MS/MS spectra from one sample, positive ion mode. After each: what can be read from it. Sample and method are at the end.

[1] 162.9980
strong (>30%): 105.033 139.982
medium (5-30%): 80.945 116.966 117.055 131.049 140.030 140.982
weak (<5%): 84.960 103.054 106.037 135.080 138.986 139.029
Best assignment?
Likely inorganic or metal-containing ion. This scan alone may not settle the call. Retention 1.0 min.

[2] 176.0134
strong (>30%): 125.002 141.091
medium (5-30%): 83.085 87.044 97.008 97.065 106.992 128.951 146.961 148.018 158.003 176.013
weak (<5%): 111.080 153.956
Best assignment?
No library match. No formula scored well. Precursor loses H2O to 158.003. Retention 1.0 min.

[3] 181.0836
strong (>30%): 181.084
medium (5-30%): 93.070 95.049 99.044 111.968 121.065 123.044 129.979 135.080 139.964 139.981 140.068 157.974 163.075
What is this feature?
The ion is C8H14NaO3+. Another ion of the same compound would help confirm this. Retention 1.0 min.

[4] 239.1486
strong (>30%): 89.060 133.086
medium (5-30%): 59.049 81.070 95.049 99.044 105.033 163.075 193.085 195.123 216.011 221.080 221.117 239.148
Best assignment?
[M+H]+ of C10H22O6; a weak lead is pentaethylene glycol, OCCOCCOCCOCCOCCO or something close to it. Retention 1.0 min.
Candidates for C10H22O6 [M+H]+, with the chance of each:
pentaethylene glycol, OCCOCCOCCOCCOCCO: 38%
none of these: 62%
Peak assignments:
59.049 = C3H7O+
81.070 = C6H9+
89.060 = C4H9O2+
95.049 = C6H7O+
99.044 = C5H7O2+
105.033 = C7H5O+
133.086 = C6H13O3+
195.123 = C8H19O5+ (loss of C2H4O)
239.148 = precursor

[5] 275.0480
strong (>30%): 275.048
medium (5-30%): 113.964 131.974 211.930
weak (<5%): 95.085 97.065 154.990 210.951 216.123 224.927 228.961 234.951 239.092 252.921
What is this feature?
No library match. No formula scored well. Retention 1.0 min.

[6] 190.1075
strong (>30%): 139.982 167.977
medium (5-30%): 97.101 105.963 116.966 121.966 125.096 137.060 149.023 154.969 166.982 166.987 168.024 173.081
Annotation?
C8H16NO4+; most likely C8H12O4 as [M+NH4]+. No structure assigned. Much of the strong signal is not assigned to this ion. Retention 1.0 min.

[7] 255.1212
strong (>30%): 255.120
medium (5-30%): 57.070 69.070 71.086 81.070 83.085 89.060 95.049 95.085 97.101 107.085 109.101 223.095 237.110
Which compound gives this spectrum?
Best ion formula, uncertain: C11H20NaO5+. This scan alone may not settle the call. Retention 1.1 min.
Peak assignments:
57.070 = C4H9+
69.070 = C5H9+
71.086 = C5H11+
81.070 = C6H9+
83.085 = C6H11+
89.060 = C4H9O2+
95.049 = C6H7O+
95.085 = C7H11+
97.101 = C7H13+
107.085 = C8H11+
109.101 = C8H13+
223.095 = C10H16NaO4+ (loss of CH4O)
237.110 = C11H18NaO4+ (loss of H2O)
255.120 = precursor

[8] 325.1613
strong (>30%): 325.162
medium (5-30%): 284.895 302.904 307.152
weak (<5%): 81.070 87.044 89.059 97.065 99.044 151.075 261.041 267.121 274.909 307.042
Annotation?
C15H26NaO6+; most likely C15H26O6 as [M+Na]+. No structure assigned. Retention 1.1 min.

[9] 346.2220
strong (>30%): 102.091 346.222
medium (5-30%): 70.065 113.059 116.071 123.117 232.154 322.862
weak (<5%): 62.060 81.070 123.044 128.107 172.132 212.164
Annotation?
C17H32NO6+; most likely C17H31NO6 as [M+H]+. No structure assigned. This scan alone may not settle the call. Retention 1.1 min.
Candidates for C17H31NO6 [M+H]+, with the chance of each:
CC1(C)CC(OC(=O)CCC(=O)OCCO)CC(C)(C)N1CCO (in silico): 14%
CC1(C)CC(OCCOC(=O)CCC(=O)O)CC(C)(C)N1CCO (in silico): 5%
none of these: 81%
Peak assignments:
70.065 = C4H8N+
102.091 = C5H12NO+
113.059 = C6H9O2+
116.071 = C5H10NO2+
123.044 = C7H7O2+
123.117 = C9H15+
212.164 = C12H22NO2+
232.154 = C11H22NO4+
346.222 = precursor

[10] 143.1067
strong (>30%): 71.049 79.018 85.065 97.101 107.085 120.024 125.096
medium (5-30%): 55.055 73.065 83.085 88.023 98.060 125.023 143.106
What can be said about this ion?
The ion is C8H15O2+. Retention 1.1 min.
Peak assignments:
55.055 = C4H7+ (loss of C4H8O2)
71.049 = C4H7O+ (loss of C4H8O)
73.065 = C4H9O+ (loss of C4H6O)
83.085 = C6H11+ (loss of C2H4O2)
85.065 = C5H9O+ (loss of C3H6O)
97.101 = C7H13+ (loss of CH2O2)
107.085 = C8H11+ (loss of 2 H2O)
125.096 = C8H13O+ (loss of H2O)
143.106 = precursor

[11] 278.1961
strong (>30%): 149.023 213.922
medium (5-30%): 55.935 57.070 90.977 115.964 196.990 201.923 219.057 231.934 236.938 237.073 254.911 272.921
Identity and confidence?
Best ion formula, uncertain: C13H28NO5+. Another ion of the same compound would help confirm this. Much of the strong signal is not assigned to this ion. Retention 1.1 min.

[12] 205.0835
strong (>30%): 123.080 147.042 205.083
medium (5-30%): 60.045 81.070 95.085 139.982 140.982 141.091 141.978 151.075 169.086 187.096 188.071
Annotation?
Best ion formula, uncertain: C10H14NaO3+. Retention 1.2 min.
Peak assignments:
81.070 = C6H9+
95.085 = C7H11+
123.080 = C8H11O+ (loss of C2H3NaO2)
141.091 = C8H13O2+ (loss of C2HNaO)
147.042 = C7H8NaO2+ (loss of C3H6O)
151.075 = C9H11O2+ (loss of CH3NaO)
169.086 = C9H13O3+ (loss of CHNa)
205.083 = precursor

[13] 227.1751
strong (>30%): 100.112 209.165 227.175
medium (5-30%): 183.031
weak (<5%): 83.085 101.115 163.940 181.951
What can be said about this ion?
Tentatively 1,8-diazacyclotetradecane-2,7-dione, O=C1CCCCC(=O)NCCCCCCN1 (C12H22N2O2, [M+H]+). Retention 1.2 min.
Candidates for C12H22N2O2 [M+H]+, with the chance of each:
1,8-diazacyclotetradecane-2,7-dione, O=C1CCCCC(=O)NCCCCCCN1: 62%
none of these: 38%
Peak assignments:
83.085 = C6H11+
100.112 = C6H14N+
209.165 = C12H21N2O+ (loss of H2O)
227.175 = precursor

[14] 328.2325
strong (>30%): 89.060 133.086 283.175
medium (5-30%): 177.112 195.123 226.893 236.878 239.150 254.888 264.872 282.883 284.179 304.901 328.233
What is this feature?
Best ion formula, uncertain: C14H34NO7+. Class: Organooxygen compounds. Retention 1.2 min.
Candidates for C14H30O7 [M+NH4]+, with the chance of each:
CCOCCOCCOCCOCCOCCOCCO: 28%
CCC(O)COCCOCCOCCOCCOCCO: 7%
none of these: 65%
Peak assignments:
89.060 = C4H9O2+
133.086 = C6H13O3+
177.112 = C8H17O4+
195.123 = C8H19O5+
283.175 = C12H27O7+ (loss of C2H7N)
328.233 = precursor

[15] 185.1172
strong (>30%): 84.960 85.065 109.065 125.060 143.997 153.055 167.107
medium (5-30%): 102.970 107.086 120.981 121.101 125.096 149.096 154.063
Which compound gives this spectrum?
C10H17O3+; most likely C10H16O3 as [M+H]+. No structure assigned. Retention 1.2 min.
Peak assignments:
85.065 = C5H9O+
107.086 = C8H11+ (loss of C2H6O3)
109.065 = C7H9O+ (loss of C3H8O2)
121.101 = C9H13+ (loss of CH2O2 + H2O)
125.060 = C7H9O2+ (loss of C3H8O)
125.096 = C8H13O+ (loss of C2H4O2)
149.096 = C10H13O+ (loss of 2 H2O)
167.107 = C10H15O2+ (loss of H2O)

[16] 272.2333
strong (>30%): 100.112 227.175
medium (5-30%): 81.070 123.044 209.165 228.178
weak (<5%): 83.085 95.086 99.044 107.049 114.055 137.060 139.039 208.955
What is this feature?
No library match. Formula candidates: C14H30N3O2+ (score 0.35, explains 83%). Precursor loses C2H7N to 227.175. Fragments with one fitting formula: 100.112 C6H14N+, 81.070 C6H9+. Retention 1.2 min.

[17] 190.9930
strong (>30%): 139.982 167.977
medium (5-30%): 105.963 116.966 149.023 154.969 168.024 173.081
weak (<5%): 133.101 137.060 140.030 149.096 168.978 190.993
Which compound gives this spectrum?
Likely inorganic or metal-containing ion. Retention 1.2 min.

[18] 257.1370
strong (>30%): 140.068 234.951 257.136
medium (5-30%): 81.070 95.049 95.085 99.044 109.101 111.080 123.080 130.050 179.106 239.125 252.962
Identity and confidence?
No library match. No formula scored well. Precursor loses H2O to 239.125, C6H10O5 to 95.085. Fragments with one fitting formula: 123.080 C8H11O+, 111.080 C7H11O+, 109.101 C8H13+, 99.044 C5H7O2+, 95.085 C7H11+, 95.049 C6H7O+, 81.070 C6H9+. Retention 1.2 min.

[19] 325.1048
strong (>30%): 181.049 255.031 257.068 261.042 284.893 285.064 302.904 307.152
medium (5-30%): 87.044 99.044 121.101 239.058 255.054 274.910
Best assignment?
Best ion formula, uncertain: C14H22KO6+. Another ion of the same compound would help confirm this. Retention 1.2 min.

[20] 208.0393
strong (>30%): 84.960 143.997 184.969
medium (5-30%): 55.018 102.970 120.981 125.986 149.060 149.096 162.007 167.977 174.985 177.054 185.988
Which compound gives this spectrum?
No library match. No formula scored well. Fragments with one fitting formula: 55.018 C3H3O+. Retention 1.3 min.

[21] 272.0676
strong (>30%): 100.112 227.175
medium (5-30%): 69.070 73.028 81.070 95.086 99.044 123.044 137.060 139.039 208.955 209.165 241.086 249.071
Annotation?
Best ion formula, uncertain: C16H11NNaO2+. Another ion of the same compound would help confirm this. Retention 1.3 min.

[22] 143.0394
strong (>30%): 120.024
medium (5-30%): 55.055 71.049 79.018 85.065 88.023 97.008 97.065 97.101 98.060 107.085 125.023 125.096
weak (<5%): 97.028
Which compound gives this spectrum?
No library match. No formula scored well. Fragments with one fitting formula: 98.060 C5H8NO+, 97.065 C6H9O+, 71.049 C4H7O+. Retention 1.3 min.

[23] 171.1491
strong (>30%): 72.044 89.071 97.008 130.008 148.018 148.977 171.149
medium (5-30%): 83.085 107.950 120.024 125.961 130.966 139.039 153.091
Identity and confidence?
The ion is C9H19N2O+. This scan alone may not settle the call. Much of the strong signal is not assigned to this ion. Retention 1.3 min.

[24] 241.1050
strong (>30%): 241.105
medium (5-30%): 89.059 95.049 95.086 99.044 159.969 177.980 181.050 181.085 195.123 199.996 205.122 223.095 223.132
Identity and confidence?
Best ion formula, uncertain: C10H18NaO5+. Retention 1.3 min.
Peak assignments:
89.059 = C4H9O2+
95.049 = C6H7O+
95.086 = C7H11+
99.044 = C5H7O2+
181.085 = C10H13O3+ (loss of H5NaO2)
241.105 = precursor

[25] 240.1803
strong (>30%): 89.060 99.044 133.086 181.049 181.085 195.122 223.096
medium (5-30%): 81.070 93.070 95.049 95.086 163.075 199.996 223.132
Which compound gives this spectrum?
C10H26NO5+; most likely C10H22O5 as [M+NH4]+. No structure assigned. This scan alone may not settle the call. Retention 1.3 min.
Peak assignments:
81.070 = C6H9+
89.060 = C4H9O2+
93.070 = C7H9+
95.049 = C6H7O+
95.086 = C7H11+
99.044 = C5H7O2+
195.122 = C8H19O5+ (loss of C2H7N)

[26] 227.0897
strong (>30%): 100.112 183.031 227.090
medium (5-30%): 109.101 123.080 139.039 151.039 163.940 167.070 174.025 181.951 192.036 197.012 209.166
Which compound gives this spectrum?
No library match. No formula scored well. Fragments with one fitting formula: 139.039 C7H7O3+, 123.080 C8H11O+, 109.101 C8H13+. Retention 1.3 min.

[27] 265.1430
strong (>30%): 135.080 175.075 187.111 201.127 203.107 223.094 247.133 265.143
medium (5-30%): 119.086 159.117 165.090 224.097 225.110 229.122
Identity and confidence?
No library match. No formula scored well. Precursor loses H2O to 247.133, 2 H2O to 229.122, CH2O2 + H2O to 201.127, C6H10O4 to 119.086. Fragments with one fitting formula: 159.117 C12H15+, 135.080 C9H11O+, 119.086 C9H11+. Retention 1.4 min.

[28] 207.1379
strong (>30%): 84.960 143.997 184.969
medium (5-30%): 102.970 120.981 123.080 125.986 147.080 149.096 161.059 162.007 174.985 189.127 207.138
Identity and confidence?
The ion is C13H19O2+. This scan alone may not settle the call. Much of the strong signal is not assigned to this ion. Retention 1.4 min.

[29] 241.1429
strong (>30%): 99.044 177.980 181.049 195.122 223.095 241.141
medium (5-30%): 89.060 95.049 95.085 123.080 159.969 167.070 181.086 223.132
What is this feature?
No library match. No formula scored well. Precursor loses H2O to 223.132, C6H10O4 to 95.085. Fragments with one fitting formula: 99.044 C5H7O2+, 95.085 C7H11+, 95.049 C6H7O+, 89.060 C4H9O2+. Commonly read as 89.060 (polyethylene glycol unit), though other structures fit. Retention 1.4 min.

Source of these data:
Source given for the study: built environment
Mass spectrometer: Q Exactive
Sample metadata: method: C18 positive ESI Q Exactive Plus; extract: 50% ethanol; material: metal surface swab; surface location: WomensRestroom_DoorHandle; setting: office building
Study: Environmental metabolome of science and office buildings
